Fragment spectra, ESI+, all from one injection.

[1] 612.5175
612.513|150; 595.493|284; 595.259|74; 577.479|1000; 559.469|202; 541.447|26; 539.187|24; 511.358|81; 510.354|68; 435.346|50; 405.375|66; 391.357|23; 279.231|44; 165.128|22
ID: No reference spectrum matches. Formula: undetermined. Mass differences fit NH3 to 595.493, H2O + NH3 to 577.479. It comes off at 120 s.

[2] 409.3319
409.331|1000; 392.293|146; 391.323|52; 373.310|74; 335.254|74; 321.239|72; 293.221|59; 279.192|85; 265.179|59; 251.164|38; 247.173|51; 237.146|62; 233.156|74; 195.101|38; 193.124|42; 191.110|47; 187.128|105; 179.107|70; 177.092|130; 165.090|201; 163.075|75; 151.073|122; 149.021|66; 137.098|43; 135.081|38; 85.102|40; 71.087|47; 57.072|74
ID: Ion formula probably C25H45O4+. This scan alone may not settle the call. It comes off at 121 s.

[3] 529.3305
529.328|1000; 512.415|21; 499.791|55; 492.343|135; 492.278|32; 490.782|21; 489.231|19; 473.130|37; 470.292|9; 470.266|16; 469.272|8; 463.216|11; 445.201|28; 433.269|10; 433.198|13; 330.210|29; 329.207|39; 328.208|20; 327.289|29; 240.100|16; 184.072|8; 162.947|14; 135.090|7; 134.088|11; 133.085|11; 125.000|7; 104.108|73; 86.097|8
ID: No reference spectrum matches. Formula: undetermined. Low-mass fragments fit 104.108 C5H14NO+, 86.097 C5H12N+. It comes off at 122 s.

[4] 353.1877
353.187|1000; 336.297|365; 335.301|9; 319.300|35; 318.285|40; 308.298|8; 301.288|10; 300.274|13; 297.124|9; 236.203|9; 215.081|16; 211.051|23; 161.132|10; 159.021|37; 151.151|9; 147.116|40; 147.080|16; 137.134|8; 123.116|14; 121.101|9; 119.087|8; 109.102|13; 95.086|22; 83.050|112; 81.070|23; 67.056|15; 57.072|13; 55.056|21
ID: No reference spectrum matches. Formula: undetermined. Low-mass fragments fit 147.116 C11H15+, 95.086 C7H11+, 83.050 C5H7O+, 81.070 C6H9+. It comes off at 124 s.

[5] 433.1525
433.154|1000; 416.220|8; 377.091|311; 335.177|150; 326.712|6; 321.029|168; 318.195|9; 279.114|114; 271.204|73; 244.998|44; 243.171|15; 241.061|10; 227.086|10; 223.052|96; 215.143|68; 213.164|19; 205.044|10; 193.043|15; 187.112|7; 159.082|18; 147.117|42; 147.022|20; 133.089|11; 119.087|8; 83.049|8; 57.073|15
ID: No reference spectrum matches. Formula: undetermined. Mass differences fit C4H8 to 377.091, H3PO4 to 335.177. Low-mass fragments fit 147.117 C11H15+. It comes off at 126 s.

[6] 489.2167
489.217|590 (precursor); 433.153|799 (C19H31O7P2+ (loss of C4H8)); 377.092|1000 (C15H23O7P2+ (loss of C8H16)); 321.027|382 (C11H15O7P2+ (loss of C12H24)); 244.993|21; 241.065|29; 175.015|27; 147.020|135 (C5H8O3P+)
ID: Ion formula probably C23H39O7P2+. Another ion of the same compound would help confirm this. (p = 0.78). It comes off at 127 s.

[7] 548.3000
548.299|267 (precursor); 531.273|1000 (C33H39O6+ (loss of NH3)); 529.572|23; 411.180|163 (C24H27O6+ (loss of C9H15N)); 397.202|292 (C24H29O5+ (loss of C9H13NO)); 307.118|104 (C16H19O6+); 279.123|21; 263.128|313 (C15H19O4+); 261.112|20; 243.102|37; 237.163|22; 235.148|57 (C18H19+); 135.080|34; 133.065|195 (C9H9O+); 119.086|750 (C9H11+)
ID: C33H42NO6+; most likely C33H38O6 as [M+NH4]+. No structure assigned. (p = 0.90). It comes off at 128 s.

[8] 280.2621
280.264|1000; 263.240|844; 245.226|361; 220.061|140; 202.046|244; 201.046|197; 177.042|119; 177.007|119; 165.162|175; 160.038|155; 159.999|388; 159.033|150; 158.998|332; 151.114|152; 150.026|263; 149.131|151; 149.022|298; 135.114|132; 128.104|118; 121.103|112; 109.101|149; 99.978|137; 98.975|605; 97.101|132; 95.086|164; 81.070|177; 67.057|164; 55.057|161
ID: Ion formula probably C18H34NO+. Much of the strong signal is not assigned to this ion. It comes off at 128 s.

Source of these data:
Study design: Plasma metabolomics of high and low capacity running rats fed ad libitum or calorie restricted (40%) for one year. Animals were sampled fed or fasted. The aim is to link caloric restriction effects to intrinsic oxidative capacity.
Run type: pooled QC
Method: reversed phase LC-QTOF
Dataset: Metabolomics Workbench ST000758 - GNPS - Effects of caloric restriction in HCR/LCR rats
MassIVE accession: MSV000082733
